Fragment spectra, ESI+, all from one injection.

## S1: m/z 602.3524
# very strong [over 50%]
602.3547 [precursor]
# strong [20 to 50%]
384.1885 [C19H27N3NaO4+] 166.0219 [C4H5N3NaO3+]
# medium [5 to 20%]
219.1736 [C15H23O+]
# weak [up to 5%]
461.3618 392.2916 241.1555 [C15H22NaO+] 211.0958 [C11H15O4+] 137.0593 [C8H9O2+]
Call: Likely Cn1c(=O)n(Cc2cc(C(C)(C)C)c(O)c(C(C)(C)C)c2)c(=O)n(Cc2cc(C(C)(C)C)c(O)c(C(C)(C)C)c2)c1=O (C34H49N3O5, [M+Na]+). Class: Benzene and substituted derivatives. (p = 0.77). Observed at 24.8 min.
Chance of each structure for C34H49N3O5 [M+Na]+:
Cn1c(=O)n(Cc2cc(C(C)(C)C)c(O)c(C(C)(C)C)c2)c(=O)n(Cc2cc(C(C)(C)C)c(O)c(C(C)(C)C)c2)c1=O: 77%
other: 23%

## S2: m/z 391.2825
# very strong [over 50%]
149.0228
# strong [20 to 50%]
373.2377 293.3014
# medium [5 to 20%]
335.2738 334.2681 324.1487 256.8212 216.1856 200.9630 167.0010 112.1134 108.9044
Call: Likely formula C24H38O4 ([M+H]+, ion C24H39O4+). Observed at 24.3 min.

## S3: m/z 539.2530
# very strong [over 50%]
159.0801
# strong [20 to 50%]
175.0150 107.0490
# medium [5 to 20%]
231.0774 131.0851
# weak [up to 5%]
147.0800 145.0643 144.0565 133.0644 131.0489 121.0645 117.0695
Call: Low-mass fragments fit 131.0851 C10H11+, 107.0490 C7H7O+. Tentative formulas, best first: C31H40O6P+ (100% of fragment height). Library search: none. Observed at 23.9 min.

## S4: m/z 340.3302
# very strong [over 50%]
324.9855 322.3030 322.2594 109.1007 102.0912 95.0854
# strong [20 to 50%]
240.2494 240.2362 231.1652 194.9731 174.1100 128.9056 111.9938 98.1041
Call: Ion formula probably C20H42N3O+. A better scan would help confirm this. Observed at 24.9 min.

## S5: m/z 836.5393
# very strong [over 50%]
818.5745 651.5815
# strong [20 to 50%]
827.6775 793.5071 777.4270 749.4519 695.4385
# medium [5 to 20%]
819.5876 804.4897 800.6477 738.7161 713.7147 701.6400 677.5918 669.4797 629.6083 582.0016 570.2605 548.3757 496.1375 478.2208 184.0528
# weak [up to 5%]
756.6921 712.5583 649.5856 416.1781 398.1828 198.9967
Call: Ion formula C46H79NO10P+; adduct and structure open. A better scan would help confirm this. Observed at 24.8 min.

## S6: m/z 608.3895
# very strong [over 50%]
341.3037 [C21H41O3+] 184.0727 [C5H15NO4P+]
# medium [5 to 20%]
449.3591 217.1064 [C10H17O5+] 197.0795 [C10H13O4+] 167.9792 109.0646 [C7H9O+] 95.0853 [C7H11+]
# weak [up to 5%]
586.0496 565.2906 496.1272 404.2558 402.3291 247.9787 127.0745 109.1011 [C8H13+] 97.1010
Call: A weak lead: PS O-24:1, C30H58NO9P, [M+H]+. (p = 0.63). Observed at 25.1 min.

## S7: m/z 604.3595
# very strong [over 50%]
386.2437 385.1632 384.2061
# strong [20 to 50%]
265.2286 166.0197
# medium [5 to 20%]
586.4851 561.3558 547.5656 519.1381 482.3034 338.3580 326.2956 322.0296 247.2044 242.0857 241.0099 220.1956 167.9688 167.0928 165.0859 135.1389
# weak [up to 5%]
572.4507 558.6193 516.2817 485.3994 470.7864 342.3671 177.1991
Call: [M+Na]+ of C34H49N3O5; best candidate, uncertain: Cn1c(=O)n(Cc2cc(C(C)(C)C)c(O)c(C(C)(C)C)c2)c(=O)n(Cc2cc(C(C)(C)C)c(O)c(C(C)(C)C)c2)c1=O. The selected precursor is its M+2 isotope peak. (p = 0.53). Observed at 25.1 min.

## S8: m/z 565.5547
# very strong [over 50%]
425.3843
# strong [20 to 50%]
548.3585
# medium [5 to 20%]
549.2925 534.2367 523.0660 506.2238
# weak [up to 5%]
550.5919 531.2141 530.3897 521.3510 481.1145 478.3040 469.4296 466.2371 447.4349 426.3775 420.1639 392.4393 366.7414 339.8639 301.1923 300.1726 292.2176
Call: Ion formula probably C36H71N2O2+. The selected precursor is its M+2 isotope peak. Observed at 24.8 min.

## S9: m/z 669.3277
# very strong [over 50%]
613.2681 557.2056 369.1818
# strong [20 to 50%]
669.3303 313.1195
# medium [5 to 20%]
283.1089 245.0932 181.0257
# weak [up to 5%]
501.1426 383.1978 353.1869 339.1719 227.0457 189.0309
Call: Neutral losses: C4H8 to 613.2681. Tentative formulas, best first: C41H46N2NaO5+ (100% of fragment height). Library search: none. Observed at 24.5 min.

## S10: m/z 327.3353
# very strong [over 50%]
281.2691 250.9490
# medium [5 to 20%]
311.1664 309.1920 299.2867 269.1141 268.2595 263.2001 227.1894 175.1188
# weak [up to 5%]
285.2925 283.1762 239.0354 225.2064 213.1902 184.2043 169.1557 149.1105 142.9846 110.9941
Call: Ion formula C20H43N2O+; adduct and structure open. A better scan would help confirm this. Observed at 25.3 min.

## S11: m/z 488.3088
# very strong [over 50%]
445.2679 [C21H43NaO6P+]
# medium [5 to 20%]
488.3075 [precursor] 427.2576 [C21H41NaO5P+] 176.9921 [C3H7NaO5P+]
# weak [up to 5%]
195.0025 145.9974
Call: Probably LPE O-18:1, C23H48NO6P, as [M+Na]+. (p = 0.72). Observed at 25.6 min.

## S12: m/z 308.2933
# very strong [over 50%]
308.2943 [precursor] 291.2677 [C20H35O+] 273.2570 [C20H33+]
# medium [5 to 20%]
226.2160 [C14H28NO+] 212.2004 [C13H26NO+] 191.1792 [C14H23+] 189.1634 177.1634 [C13H21+] 175.1478 170.1536 [C10H20NO+] 163.1478 [C12H19+] 161.1321 [C12H17+] 156.1380 [C9H18NO+] 151.1478 [C11H19+] 149.1322 [C11H17+] 147.1166 [C11H15+] 142.1223 [C8H16NO+] 137.1322 [C10H17+] 135.1166 [C10H15+] 133.1009 [C10H13+] 128.1068 [C7H14NO+] 123.1166 [C9H15+] 121.1010 [C9H13+] 114.0911 [C6H12NO+] 111.1167 [C8H15+] 109.1010 [C8H13+] 97.1011 [C7H13+] 95.0854 [C7H11+]
Call: Probably FA 20:2 amide, C20H37NO, as [M+H]+. (p = 0.88). Observed at 25.2 min.

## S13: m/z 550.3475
# very strong [over 50%]
159.0647 [C7H11O4+]
# strong [20 to 50%]
392.2914 [C20H43NO4P+]
# medium [5 to 20%]
294.3145 [C20H40N+]
Call: Tentatively CCCCCCCCCCCCC=COCC(COP(=O)(O)OCCNC(=O)CCCCC)OC(C)=O or a related isomer (C27H52NO8P, [M+H]+). Class: Glycerophospholipids. (p = 0.51). Observed at 24.6 min.

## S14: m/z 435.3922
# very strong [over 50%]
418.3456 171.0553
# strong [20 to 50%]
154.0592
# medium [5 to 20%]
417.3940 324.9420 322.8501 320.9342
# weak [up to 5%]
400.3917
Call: Ion formula C27H51N2O2+; adduct and structure open. A better scan would help confirm this. Much of the strong signal is not assigned to this ion. Observed at 25.3 min.

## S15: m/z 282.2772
# very strong [over 50%]
282.2787 [precursor]
# strong [20 to 50%]
265.2521 [C18H33O+] 247.2415 [C18H31+]
# medium [5 to 20%]
177.1634 163.1478 156.1381 [C9H18NO+] 149.1322 [C11H17+] 142.1223 [C8H16NO+] 135.1166 [C10H15+] 128.1068 [C7H14NO+] 123.1166 [C9H15+] 121.1010 [C9H13+] 114.0912 [C6H12NO+] 111.1167 [C8H15+] 111.0803 [C7H11O+] 109.1010 [C8H13+] 100.0756 [C5H10NO+] 97.1011 [C7H13+] 95.0854 [C7H11+]
# weak [up to 5%]
226.2161 [C14H28NO+] 191.1791 184.1691 [C11H22NO+] 170.1537 [C10H20NO+] 153.1272 [C10H17O+] 139.1115 [C9H15O+] 125.1323 [C9H17+] 125.0959 [C8H13O+] 97.0647 [C6H9O+]
Call: A weak lead: FA 18:1 amide, C18H35NO, [M+H]+. (p = 0.50). Observed at 24.1 min.

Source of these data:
Source: Mus musculus
Instrument: LTQ Orbitrap Velos
Study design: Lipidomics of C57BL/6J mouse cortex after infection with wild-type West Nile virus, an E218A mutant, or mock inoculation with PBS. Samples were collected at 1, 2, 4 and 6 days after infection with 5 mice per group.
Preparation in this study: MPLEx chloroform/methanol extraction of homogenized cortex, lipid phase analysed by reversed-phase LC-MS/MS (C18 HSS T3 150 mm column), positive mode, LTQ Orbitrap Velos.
Run details: treatment: mock (PBS); strain: C57BL/6J; time: 2 days; extract: MPLEx chloroform/methanol, lipid phase; method: LC-MS/MS lipidomics, positive mode, C18 150 mm; material: brain cortex
Data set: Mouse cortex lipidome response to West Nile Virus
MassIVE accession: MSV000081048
